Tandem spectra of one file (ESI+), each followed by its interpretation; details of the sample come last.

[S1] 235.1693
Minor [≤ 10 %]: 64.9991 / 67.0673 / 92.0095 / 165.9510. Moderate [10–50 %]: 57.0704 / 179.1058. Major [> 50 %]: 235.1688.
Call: [M+H]+ of C15H22O2; probably 3,5-Ditert-butyl-4-hydroxybenzaldehyde, CC(C)(C)c1cc(C=O)cc(C(C)(C)C)c1O or a near isomer. RT 6.3 min.
Peak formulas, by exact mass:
  235.1688: precursor
  179.1058: C11H15O2+
  57.0704: C4H9+
Structure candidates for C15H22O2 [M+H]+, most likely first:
  0.21 3,5-Ditert-butyl-4-hydroxybenzaldehyde, CC(C)(C)c1cc(C=O)cc(C(C)(C)C)c1O
  0.04 3,5-Di-tert-butylsalicylaldehyde, CC(C)(C)c1cc(C=O)c(O)c(C(C)(C)C)c1
  0.75 not listed

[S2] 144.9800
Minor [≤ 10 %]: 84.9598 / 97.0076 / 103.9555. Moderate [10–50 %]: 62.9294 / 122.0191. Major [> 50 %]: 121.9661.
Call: Reads as inorganic or metal-containing ion. RT 6.3 min.

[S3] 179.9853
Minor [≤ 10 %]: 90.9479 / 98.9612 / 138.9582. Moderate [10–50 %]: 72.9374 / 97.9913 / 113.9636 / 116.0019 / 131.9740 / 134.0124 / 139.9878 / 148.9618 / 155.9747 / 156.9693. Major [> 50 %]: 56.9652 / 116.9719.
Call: Reads as inorganic or metal-containing ion. RT 6.4 min.

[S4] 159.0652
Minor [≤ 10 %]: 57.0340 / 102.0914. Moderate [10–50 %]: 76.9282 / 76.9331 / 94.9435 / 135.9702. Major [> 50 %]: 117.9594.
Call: Reads as inorganic or metal-containing ion. RT 6.4 min.

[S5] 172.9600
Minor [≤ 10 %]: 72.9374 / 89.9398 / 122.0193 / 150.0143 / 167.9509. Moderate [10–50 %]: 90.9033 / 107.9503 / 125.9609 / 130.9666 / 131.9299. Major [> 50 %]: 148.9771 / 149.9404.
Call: Reads as inorganic or metal-containing ion. RT 6.4 min.

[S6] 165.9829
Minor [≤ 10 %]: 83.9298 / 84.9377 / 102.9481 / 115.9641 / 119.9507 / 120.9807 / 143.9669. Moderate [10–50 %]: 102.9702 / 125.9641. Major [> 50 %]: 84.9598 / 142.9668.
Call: Reads as inorganic or metal-containing ion. RT 6.4 min.

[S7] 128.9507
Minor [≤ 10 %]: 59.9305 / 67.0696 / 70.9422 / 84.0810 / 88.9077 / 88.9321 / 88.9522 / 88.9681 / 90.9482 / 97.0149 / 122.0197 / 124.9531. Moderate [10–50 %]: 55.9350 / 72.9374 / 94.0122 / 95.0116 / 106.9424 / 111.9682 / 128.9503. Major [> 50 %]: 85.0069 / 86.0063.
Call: Reads as inorganic or metal-containing ion. RT 6.4 min.

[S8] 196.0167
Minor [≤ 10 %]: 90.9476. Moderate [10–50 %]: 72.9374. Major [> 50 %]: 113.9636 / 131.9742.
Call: Reads as inorganic or metal-containing ion. RT 6.4 min.

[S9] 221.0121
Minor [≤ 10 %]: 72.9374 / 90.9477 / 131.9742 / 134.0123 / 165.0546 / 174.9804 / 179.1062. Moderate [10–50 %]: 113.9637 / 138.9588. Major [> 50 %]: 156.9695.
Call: Reads as inorganic or metal-containing ion. RT 6.4 min.

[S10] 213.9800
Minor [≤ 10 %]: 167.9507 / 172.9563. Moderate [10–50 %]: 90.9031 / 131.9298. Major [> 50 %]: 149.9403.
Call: Reads as inorganic or metal-containing ion. RT 6.4 min.

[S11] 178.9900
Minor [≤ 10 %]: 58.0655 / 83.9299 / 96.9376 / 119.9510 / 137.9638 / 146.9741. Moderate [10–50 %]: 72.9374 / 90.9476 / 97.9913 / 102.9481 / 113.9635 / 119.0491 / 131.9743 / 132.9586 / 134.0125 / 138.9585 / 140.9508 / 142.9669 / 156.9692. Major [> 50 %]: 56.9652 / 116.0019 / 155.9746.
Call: Reads as inorganic or metal-containing ion. RT 6.5 min.

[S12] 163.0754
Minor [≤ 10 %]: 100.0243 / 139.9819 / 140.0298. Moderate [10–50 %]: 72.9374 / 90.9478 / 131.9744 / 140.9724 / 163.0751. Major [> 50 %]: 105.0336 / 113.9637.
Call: Composition C10H11O2+; not identified further. Much of the strong signal is not assigned to this ion. RT 6.6 min.

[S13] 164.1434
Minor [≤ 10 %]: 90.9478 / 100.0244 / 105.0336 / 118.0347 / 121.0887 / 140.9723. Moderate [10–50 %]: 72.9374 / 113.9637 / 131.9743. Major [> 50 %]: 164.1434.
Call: Reads as inorganic or metal-containing ion. RT 6.6 min.

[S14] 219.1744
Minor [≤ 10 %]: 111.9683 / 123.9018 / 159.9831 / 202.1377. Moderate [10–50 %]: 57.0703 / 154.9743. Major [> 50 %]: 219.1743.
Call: Composition C15H23O+; not identified further. A better scan would help confirm this. RT 6.6 min.

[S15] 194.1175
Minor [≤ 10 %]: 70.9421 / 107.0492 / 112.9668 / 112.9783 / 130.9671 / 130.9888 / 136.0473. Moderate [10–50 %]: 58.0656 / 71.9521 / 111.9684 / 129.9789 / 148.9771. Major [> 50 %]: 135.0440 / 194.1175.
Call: [M]+ of C11H16NO2; best candidate, uncertain: (4-carboxyphenyl)methyl-trimethylazanium, C[N+](C)(C)Cc1ccc(C(=O)O)cc1. RT 6.6 min.

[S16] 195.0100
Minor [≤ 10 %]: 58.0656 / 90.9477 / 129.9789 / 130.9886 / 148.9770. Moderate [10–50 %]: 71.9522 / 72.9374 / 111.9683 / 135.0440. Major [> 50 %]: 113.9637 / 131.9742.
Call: Reads as inorganic or metal-containing ion. RT 6.6 min.

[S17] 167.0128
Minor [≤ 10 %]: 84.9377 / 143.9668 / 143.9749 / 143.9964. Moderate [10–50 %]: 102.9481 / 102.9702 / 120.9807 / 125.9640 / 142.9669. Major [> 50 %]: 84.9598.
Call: Reads as inorganic or metal-containing ion. RT 6.6 min.

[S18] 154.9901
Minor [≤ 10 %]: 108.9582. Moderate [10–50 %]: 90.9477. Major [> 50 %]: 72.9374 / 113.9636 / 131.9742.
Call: Reads as inorganic or metal-containing ion. RT 6.7 min.

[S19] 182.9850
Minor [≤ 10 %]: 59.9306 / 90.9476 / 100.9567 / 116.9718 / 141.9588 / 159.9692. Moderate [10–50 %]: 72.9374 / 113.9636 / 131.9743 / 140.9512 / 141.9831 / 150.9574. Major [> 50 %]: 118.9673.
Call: Reads as inorganic or metal-containing ion. RT 6.7 min.

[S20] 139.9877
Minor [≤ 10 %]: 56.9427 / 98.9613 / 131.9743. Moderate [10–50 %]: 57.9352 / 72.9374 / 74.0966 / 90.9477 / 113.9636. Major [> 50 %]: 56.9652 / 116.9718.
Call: Reads as inorganic or metal-containing ion. RT 6.8 min.

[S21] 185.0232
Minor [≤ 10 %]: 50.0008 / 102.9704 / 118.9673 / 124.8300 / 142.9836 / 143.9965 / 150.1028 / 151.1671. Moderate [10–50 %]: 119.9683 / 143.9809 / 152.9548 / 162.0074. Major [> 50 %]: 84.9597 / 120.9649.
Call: Reads as inorganic or metal-containing ion. RT 6.8 min.

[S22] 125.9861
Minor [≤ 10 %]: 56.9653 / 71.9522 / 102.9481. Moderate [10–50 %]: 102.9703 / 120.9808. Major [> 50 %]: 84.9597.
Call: Reads as inorganic or metal-containing ion. RT 6.8 min.

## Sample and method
Instrument: Q Exactive
Run type: blank
Method: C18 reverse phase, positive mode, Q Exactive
Title: ONR Primary - Rat - plasma
Keywords: GNPS, ONR, sleep, metabolomics
Accession: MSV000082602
